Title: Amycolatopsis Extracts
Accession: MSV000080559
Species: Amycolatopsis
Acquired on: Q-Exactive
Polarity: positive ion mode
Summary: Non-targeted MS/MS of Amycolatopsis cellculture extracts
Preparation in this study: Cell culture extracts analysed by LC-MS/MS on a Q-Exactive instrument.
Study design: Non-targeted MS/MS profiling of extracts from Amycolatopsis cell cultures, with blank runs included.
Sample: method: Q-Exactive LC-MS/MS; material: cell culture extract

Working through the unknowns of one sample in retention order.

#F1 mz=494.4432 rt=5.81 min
strong (>30%): 85.1013 [C6H13+] 283.2628 257.2477 [C16H33O2+] 117.0910 [C6H13O2+]
medium (5-30%): 199.2056 [C13H27O+] 449.3845 [C25H53O6+ (loss of C2H7N)] 99.1169 [C7H15+] 103.0390 [C4H7O3+] 494.4410 [C27H60NO6+ (precursor)] 141.1637 [C10H21+] 175.1329 [C9H19O3+] 89.0598
weak (<5%): 183.2112 [C13H27+] 447.3502 239.1483 [C10H23O6+] 97.1011 133.0862 315.2912
Interpretation: Best ion formula, uncertain: C27H60NO6+. This scan alone may not settle the call. Confidence 0.70.
Ranked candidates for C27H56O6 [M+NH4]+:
  0.08 CCCCCCCCCCCCCCCCCOCCOCCOCCOCCOCCO
  0.05 CCCCCCCCCCCCCOCCOCCOCCOCCOCCOCCCC
  0.87 not listed

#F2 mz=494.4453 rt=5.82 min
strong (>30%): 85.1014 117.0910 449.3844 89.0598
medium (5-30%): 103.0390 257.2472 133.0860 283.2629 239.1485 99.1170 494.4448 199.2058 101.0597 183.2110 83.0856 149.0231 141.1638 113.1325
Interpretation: Low-mass fragments fit 141.1638 C10H21+, 113.1325 C8H17+, 103.0390 C4H7O3+, 99.1170 C7H15+, 89.0598 C4H9O2+, 85.1014 C6H13+, 83.0856 C6H11+. Commonly read as 89.0598 (polyethylene glycol unit), though other structures fit. No confident formula. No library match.

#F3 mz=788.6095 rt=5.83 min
strong (>30%): 85.1014 [C6H13+] 89.0598 [C4H9O2+] 133.0860 [C6H13O3+] 257.2477 [C16H33O2+]
medium (5-30%): 117.0911 [C6H13O2+] 199.2057 [C13H27O+] 177.1122 [C8H17O4+] 99.1169 [C7H15+] 788.6113 [C40H86NO13+ (precursor)] 87.0442 [C4H7O2+] 447.3465 141.1640 [C10H21+] 283.1745 [C12H27O7+] 101.0961 [C6H13O+] 691.4950 83.0857 [C6H11+]
weak (<5%): 448.3491 315.2894 [C19H39O3+]
Interpretation: Likely formula C40H82O13 ([M+NH4]+, ion C40H86NO13+). Confidence 0.73.
Ranked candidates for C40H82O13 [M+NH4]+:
  0.22 CCCCCCCCCCOCC(C)OCC(C)OCC(C)OCC(C)OCC(C)OCC(C)OCCOCCOCCOCCOCCOCCO (in silico)
  0.78 not listed

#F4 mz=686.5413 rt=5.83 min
strong (>30%): 89.0598 [C4H9O2+] 133.0860 [C6H13O3+] 85.1013 [C6H13+]
medium (5-30%): 177.1123 [C8H17O4+] 87.0442 [C4H7O2+] 117.0909 [C6H13O2+] 686.5473 [C35H76NO11+ (precursor)] 83.0858 [C6H11+] 299.2920 97.1011 [C7H13+] 103.0390 [C4H7O3+] 669.5167 [C35H73O11+ (loss of NH3)] 111.1170 [C8H15+] 86.1048 447.3500 103.0754 [C5H11O2+] 343.3228 [C21H43O3+]
weak (<5%): 99.1171 [C7H15+]
Interpretation: [M+NH4]+ of C35H72O11; a weak lead is CCCCCCCCCCCCCCCOCCOCCOCCOCCOCCOCCOCCOCCOCCOCCO or something close to it. Confidence 0.62.
Ranked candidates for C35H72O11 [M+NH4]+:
  0.62 CCCCCCCCCCCCCCCOCCOCCOCCOCCOCCOCCOCCOCCOCCOCCO
  0.38 not listed

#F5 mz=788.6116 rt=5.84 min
strong (>30%): 85.1014 [C6H13+] 89.0598 [C4H9O2+] 133.0860 [C6H13O3+]
medium (5-30%): 117.0911 [C6H13O2+] 257.2475 [C16H33O2+] 177.1127 [C8H17O4+] 788.6074 [C40H86NO13+ (precursor)] 87.0442 [C4H7O2+] 99.1171 [C7H15+] 124.0874 447.3438 285.2772 227.2378 [C15H31O+] 199.2057 [C13H27O+] 691.4948 81.0701 [C6H9+] 183.2108 [C13H27+] 113.1324 [C8H17+]
Interpretation: Likely formula C40H82O13 ([M+NH4]+, ion C40H86NO13+). Confidence 0.72.
Ranked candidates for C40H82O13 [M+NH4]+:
  0.22 CCCCCCCCCCOCC(C)OCC(C)OCC(C)OCC(C)OCC(C)OCC(C)OCCOCCOCCOCCOCCOCCO (in silico)
  0.78 not listed

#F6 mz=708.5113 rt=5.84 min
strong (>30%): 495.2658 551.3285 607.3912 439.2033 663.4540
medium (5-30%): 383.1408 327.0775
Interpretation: Precursor loses C2H7N to 663.4540. Candidate ion formulas, none certain: C44H71NO4P+ 0.11. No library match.

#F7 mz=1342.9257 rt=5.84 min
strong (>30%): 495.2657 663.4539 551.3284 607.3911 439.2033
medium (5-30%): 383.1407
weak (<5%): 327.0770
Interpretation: The ion is C84H130NO8P2+. Another ion of the same compound would help confirm this. Some main peaks are unassigned, so the spectrum may be mixed.

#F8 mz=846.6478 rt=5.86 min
strong (>30%): 89.0598 [C4H9O2+] 85.1013 [C6H13+] 133.0860 [C6H13O3+]
medium (5-30%): 117.0910 [C6H13O2+] 87.0442 [C4H7O2+] 177.1122 [C8H17O4+] 846.6581 [C43H92NO14+ (precursor)] 103.0389 [C4H7O3+] 83.0857 [C6H11+] 271.2629 [C17H35O2+] 447.3466 [C28H47O4+] 99.1168 [C7H15+] 315.2887 [C19H39O3+] 183.2105 [C13H27+] 221.1387 [C10H21O5+] 97.1011 [C7H13+] 131.0701 [C6H11O3+]
weak (<5%): 161.1176 [C8H17O3+]
Interpretation: Likely formula C43H88O14 ([M+NH4]+, ion C43H92NO14+). Class: Organooxygen compounds. Confidence 0.89.
